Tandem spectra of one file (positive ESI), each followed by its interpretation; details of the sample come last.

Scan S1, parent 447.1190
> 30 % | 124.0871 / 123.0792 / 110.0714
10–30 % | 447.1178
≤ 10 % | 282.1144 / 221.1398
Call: By mass alone: 124.0871 C6H10N3+, 110.0714 C5H8N3+. Possible markers: 110.0714 (histidine immonium). Candidate ion formulas, none certain: C16H23N4O9S+ (score 0.39, explains 100%). Elutes at 4.0 min.

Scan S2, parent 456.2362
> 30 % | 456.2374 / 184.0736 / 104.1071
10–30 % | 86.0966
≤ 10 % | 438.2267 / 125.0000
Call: A weak lead: LPC 11:1;O2, C19H38NO9P, [M+H]+. Estimated probability 0.91. Elutes at 4.4 min.
Peaks: m/z 86.0966 C5H12N+; m/z 104.1071 C5H14NO+; m/z 125.0000 C2H6O4P+; m/z 184.0736 C5H15NO4P+; m/z 438.2267 C19H37NO8P+ (H2O lost); m/z 456.2374 C19H39NO9P+ (precursor)

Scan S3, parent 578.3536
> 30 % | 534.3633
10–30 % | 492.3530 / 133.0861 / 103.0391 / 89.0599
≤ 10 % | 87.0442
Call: C27H49N5NaO7+; most likely C27H49N5O7 as [M+Na]+. No structure assigned. This ion alone may not settle the call. Estimated probability 0.77. Elutes at 4.5 min.
Peaks: m/z 87.0442 C4H7O2+; m/z 103.0391 C4H7O3+; m/z 492.3530 C24H47N5NaO4+ (C3H2O3 lost); m/z 534.3633 C26H49N5NaO5+ (CO2 lost)

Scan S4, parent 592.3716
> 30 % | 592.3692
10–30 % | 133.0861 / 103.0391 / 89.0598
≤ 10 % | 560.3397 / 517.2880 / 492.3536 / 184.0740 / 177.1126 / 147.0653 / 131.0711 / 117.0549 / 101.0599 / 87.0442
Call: Best ion formula, uncertain: C28H51N5NaO7+. This ion alone may not settle the call. Estimated probability 0.65. Elutes at 4.8 min.
Peaks: m/z 87.0442 C4H7O2+; m/z 101.0599 C5H9O2+; m/z 103.0391 C4H7O3+; m/z 117.0549 C5H9O3+; m/z 131.0711 C6H11O3+; m/z 184.0740 C10H11NNaO+; m/z 517.2880 C26H42N2NaO7+ (C2H9N3 lost); m/z 592.3692 C28H51N5NaO7+ (precursor)

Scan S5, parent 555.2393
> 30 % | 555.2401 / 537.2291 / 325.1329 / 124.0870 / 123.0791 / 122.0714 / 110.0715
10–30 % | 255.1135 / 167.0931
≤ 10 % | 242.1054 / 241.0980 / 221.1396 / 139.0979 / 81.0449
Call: Neutral losses: H2O to 537.2291. By mass alone: 139.0979 C6H11N4+, 124.0870 C6H10N3+, 122.0714 C6H8N3+, 110.0715 C5H8N3+, 81.0449 C4H5N2+. Possible markers: 110.0715 (histidine immonium). Candidate ion formulas, none certain: C35H31N4O3+ (score 0.24, explains 92%); C27H35N6O5S+ (score 0.12, explains 100%). Elutes at 4.8 min.

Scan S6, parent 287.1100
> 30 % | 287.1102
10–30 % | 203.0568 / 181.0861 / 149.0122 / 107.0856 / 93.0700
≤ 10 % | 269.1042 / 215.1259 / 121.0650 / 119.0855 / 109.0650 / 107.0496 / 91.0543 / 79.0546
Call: By mass alone: 121.0650 C8H9O+, 119.0855 C9H11+, 109.0650 C7H9O+, 107.0856 C8H11+, 107.0496 C7H7O+, 93.0700 C7H9+, 91.0543 C7H7+, 79.0546 C6H7+. Possible markers: 91.0543 (benzyl or tropylium). Candidate ion formulas, none certain: C11H20NaO7+ (score 0.10, explains 74%). Elutes at 4.9 min.

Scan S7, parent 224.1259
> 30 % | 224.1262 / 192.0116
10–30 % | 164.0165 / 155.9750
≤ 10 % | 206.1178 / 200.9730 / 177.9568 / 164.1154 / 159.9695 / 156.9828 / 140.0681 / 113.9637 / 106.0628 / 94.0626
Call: Reads as inorganic or metal-containing ion. This scan alone may not settle the call. Estimated probability 0.78. Elutes at 5.0 min.

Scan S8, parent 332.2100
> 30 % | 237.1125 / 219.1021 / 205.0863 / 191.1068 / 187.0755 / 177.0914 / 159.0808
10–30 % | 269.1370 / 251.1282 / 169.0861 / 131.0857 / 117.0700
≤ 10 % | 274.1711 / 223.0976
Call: By mass alone: 131.0857 C10H11+, 117.0700 C9H9+. Elutes at 5.1 min.

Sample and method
Organism: Pseudo-nitzschia delicatissima
Instrument: Q-Exactive
Preparation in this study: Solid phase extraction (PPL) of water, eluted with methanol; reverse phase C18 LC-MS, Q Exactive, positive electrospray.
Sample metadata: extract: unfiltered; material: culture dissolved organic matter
Dataset: Pseudonitzschia Metabolomes
Tags: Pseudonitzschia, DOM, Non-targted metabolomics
